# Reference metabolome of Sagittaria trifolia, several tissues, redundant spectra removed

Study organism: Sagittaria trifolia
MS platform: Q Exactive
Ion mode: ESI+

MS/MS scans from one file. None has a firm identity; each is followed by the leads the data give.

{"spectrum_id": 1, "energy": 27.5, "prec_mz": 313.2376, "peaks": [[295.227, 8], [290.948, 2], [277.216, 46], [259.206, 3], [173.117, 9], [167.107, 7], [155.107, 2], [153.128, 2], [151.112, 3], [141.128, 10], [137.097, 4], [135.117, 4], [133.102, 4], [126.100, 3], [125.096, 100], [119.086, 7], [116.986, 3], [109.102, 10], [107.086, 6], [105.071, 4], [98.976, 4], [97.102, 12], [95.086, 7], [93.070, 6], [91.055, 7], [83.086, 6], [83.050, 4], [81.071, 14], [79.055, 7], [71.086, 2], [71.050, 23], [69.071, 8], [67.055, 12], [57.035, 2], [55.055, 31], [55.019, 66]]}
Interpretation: Tentatively the lipid FA 18:2;O2 (C18H32O4, [M+H]+).
Peaks:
55.019 C3H3O+
55.055 C4H7+
67.055 C5H7+
69.071 C5H9+
71.050 C4H7O+
79.055 C6H7+
81.071 C6H9+
83.050 C5H7O+
83.086 C6H11+
91.055 C7H7+
93.070 C7H9+
95.086 C7H11+
97.102 C7H13+
107.086 C8H11+
109.102 C8H13+
119.086 C9H11+
125.096 C8H13O+
137.097 C9H13O+
141.128 C9H17O+
167.107 C10H15O2+
173.117 C9H17O3+
277.216 C18H29O2+
295.227 C18H31O3+

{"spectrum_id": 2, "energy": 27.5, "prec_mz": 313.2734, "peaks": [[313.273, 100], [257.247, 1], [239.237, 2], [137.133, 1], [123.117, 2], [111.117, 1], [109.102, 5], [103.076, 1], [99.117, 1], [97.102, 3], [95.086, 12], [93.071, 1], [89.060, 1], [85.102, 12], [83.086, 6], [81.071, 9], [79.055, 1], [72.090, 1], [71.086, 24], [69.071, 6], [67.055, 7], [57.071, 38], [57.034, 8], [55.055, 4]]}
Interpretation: Probably MG 16:0, C19H38O4, as [M+H-H2O]+.
Peaks:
55.055 C4H7+
57.034 C3H5O+
57.071 C4H9+
67.055 C5H7+
69.071 C5H9+
71.086 C5H11+
81.071 C6H9+
83.086 C6H11+
85.102 C6H13+
95.086 C7H11+
97.102 C7H13+
109.102 C8H13+
123.117 C9H15+
239.237 C16H31O+
313.273 precursor

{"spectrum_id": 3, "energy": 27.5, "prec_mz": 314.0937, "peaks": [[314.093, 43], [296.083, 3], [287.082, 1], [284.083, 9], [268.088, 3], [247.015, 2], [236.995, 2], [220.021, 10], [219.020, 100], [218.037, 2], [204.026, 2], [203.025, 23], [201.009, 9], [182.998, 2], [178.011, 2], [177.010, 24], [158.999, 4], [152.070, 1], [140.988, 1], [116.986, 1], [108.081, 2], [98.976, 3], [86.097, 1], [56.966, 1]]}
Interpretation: Formula candidates: C16H13FN3O3+ (65% of fragment height). Top candidate: [M+H]+ of C16H12FN3O3.

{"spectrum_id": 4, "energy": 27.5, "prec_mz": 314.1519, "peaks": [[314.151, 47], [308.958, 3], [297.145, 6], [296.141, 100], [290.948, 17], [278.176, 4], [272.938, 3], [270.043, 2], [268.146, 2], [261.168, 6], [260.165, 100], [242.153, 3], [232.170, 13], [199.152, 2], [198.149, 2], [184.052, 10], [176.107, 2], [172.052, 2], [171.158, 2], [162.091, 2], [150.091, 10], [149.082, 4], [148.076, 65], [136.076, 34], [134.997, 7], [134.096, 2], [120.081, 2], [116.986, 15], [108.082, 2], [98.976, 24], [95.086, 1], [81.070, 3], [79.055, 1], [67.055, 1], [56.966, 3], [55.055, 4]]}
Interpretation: Ion C16H25ClNO3+, likely [M+H]+ of C16H24ClNO3; structure open.
Peaks:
55.055 C4H7+
136.076 C8H10NO+
148.076 C9H10NO+
150.091 C9H12NO+
184.052 C9H11ClNO+
232.170 C15H22NO+
260.165 C16H22NO2+
296.141 C16H23ClNO2+
314.151 precursor

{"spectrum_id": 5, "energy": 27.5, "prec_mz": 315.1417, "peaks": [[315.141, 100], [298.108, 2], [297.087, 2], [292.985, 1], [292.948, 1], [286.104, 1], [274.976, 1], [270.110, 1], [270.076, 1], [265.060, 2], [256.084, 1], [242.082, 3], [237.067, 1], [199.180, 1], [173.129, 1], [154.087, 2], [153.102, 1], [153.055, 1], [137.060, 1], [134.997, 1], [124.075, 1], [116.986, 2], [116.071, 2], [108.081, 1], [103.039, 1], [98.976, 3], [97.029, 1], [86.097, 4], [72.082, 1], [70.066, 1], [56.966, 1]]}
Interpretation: By mass alone: 173.129 C8H17N2O2+, 154.087 C8H12NO2+, 153.102 C8H13N2O+, 124.075 C7H10NO+, 108.081 C7H10N+, 103.039 C4H7O3+.

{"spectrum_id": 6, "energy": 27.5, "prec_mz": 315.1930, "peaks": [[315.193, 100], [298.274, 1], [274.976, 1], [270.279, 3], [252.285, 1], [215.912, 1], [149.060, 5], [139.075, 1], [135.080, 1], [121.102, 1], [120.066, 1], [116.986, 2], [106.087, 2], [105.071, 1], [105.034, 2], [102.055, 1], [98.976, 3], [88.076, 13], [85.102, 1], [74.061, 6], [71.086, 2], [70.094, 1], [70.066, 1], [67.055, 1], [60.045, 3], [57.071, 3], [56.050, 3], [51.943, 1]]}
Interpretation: By mass alone: 135.080 C9H11O+, 121.102 C9H13+, 120.066 C4H10NO3+, 106.087 C4H12NO2+, 105.071 C8H9+, 102.055 C4H8NO2+, 88.076 C4H10NO+, 85.102 C6H13+.

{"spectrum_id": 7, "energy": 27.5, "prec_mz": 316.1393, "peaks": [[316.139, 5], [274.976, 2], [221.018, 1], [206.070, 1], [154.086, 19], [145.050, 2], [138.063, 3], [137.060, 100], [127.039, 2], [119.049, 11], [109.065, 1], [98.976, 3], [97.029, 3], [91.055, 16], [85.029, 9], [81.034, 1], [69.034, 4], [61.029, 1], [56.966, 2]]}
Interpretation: Tentatively NCCc1ccc(O)c(OC2OC(CO)C(O)C(O)C2O)c1 or a related isomer (C14H21NO7, [M+H]+).
Ranked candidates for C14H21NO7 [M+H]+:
NCCc1ccc(O)c(OC2OC(CO)C(O)C(O)C2O)c1: 34%
none of these: 66%
Peaks:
85.029 C4H5O2+
91.055 C7H7+
119.049 C8H7O+
137.060 C8H9O2+
154.086 C8H12NO2+
316.139 precursor

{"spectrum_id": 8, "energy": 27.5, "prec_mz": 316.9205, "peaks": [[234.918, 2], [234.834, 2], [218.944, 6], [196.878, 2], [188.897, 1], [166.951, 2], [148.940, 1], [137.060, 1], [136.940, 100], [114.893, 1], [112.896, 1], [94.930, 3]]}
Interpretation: Reads as inorganic or metal-containing ion.

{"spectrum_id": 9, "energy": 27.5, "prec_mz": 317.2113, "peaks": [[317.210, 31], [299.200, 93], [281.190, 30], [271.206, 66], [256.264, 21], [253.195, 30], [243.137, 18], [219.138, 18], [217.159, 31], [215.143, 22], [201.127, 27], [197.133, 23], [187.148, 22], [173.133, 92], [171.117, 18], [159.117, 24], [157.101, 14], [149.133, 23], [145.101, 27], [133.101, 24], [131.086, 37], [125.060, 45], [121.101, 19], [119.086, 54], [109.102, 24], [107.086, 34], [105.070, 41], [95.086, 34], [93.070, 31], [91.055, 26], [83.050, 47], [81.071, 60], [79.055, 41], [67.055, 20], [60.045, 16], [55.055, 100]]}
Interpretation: Mass differences fit H2O to 299.200, 2 H2O to 281.190, CH2O2 to 271.206, CH2O2 + H2O to 253.195. By mass alone: 173.133 C13H17+, 171.117 C13H15+, 159.117 C12H15+, 157.101 C12H13+, 149.133 C11H17+, 145.101 C11H13+, 133.101 C10H13+, 131.086 C10H11+, 125.060 C7H9O2+, 121.101 C9H13+, 119.086 C9H11+, 109.102 C8H13+, 107.086 C8H11+, 105.070 C8H9+, 95.086 C7H11+, 93.070 C7H9+, 91.055 C7H7+. Possible markers: 91.055 (benzyl or tropylium).

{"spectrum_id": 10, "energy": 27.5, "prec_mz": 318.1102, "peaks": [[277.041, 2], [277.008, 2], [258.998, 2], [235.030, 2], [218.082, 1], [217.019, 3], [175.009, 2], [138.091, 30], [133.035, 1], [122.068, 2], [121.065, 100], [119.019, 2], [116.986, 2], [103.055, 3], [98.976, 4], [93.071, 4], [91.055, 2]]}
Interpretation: Formula candidates: C13H21NO6P+ (58% of fragment height). By mass alone: 138.091 C8H12NO+, 121.065 C8H9O+.

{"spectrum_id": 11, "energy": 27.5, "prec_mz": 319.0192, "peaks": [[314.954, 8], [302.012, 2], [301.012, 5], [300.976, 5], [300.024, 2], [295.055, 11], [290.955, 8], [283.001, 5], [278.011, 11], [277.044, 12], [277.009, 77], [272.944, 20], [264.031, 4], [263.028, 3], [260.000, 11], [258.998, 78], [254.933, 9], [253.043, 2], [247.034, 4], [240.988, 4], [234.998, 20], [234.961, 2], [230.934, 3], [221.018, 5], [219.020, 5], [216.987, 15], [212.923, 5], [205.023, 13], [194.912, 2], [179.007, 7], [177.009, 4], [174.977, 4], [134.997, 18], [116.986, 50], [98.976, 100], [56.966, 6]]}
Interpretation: Likely calcium adduct ion: CaC13H13NO4S+.

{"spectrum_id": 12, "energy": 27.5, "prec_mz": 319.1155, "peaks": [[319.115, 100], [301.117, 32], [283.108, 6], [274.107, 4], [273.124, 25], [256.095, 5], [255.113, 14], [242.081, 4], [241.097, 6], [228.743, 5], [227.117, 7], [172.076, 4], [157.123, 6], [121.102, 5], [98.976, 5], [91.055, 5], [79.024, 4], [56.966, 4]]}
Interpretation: By mass alone: 172.076 C11H10NO+, 157.123 C9H17O2+, 121.102 C9H13+.

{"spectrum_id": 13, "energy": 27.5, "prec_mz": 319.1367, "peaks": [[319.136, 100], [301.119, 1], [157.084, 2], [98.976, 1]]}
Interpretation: Ion C12H24NaO8+, likely [M+Na]+ of C12H24O8; structure open.
Peaks:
157.084 C6H14NaO3+
319.136 precursor

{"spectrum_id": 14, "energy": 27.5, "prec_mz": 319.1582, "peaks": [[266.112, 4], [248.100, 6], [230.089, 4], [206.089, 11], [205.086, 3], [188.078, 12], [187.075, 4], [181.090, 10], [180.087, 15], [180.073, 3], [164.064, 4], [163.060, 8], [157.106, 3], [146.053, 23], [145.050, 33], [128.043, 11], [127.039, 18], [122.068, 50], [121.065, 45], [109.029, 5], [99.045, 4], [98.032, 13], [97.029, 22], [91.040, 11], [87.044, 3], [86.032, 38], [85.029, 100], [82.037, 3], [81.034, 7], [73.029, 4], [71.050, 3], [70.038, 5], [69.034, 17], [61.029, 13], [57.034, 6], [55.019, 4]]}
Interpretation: By mass alone: 145.050 C6H9O4+, 127.039 C6H7O3+, 121.065 C8H9O+, 109.029 C6H5O2+, 97.029 C5H5O2+, 91.040 C3H7O3+, 81.034 C5H5O+.

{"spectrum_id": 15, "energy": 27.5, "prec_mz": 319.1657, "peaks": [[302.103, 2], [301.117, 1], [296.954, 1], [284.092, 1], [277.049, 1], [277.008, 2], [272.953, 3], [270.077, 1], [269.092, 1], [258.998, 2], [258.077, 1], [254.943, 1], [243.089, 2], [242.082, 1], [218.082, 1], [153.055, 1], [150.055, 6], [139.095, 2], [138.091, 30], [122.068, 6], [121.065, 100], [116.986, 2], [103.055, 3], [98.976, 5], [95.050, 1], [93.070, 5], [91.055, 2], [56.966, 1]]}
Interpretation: Ion C17H23N2O4+, likely [M+H]+ of C17H22N2O4; structure open.
Peaks:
93.070 C7H9+
121.065 C8H9O+
138.091 C8H12NO+
150.055 C8H8NO2+

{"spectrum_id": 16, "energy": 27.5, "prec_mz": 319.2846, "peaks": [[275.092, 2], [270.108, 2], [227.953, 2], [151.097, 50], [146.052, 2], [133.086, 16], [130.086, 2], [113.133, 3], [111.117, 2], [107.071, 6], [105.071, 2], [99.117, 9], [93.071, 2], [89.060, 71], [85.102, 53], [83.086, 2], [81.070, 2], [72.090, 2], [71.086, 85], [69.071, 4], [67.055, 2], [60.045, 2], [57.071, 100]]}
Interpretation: Likely Triethylene Glycol Monododecyl Ether, CCCCCCCCCCCCOCCOCCOCCO or a close isomer (C18H38O4, [M+H]+).
Ranked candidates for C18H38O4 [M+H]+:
Triethylene Glycol Monododecyl Ether, CCCCCCCCCCCCOCCOCCOCCO: 76%
none of these: 24%
Peaks:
57.071 C4H9+
71.086 C5H11+
85.102 C6H13+
99.117 C7H15+
107.071 C4H11O3+
151.097 C6H15O4+
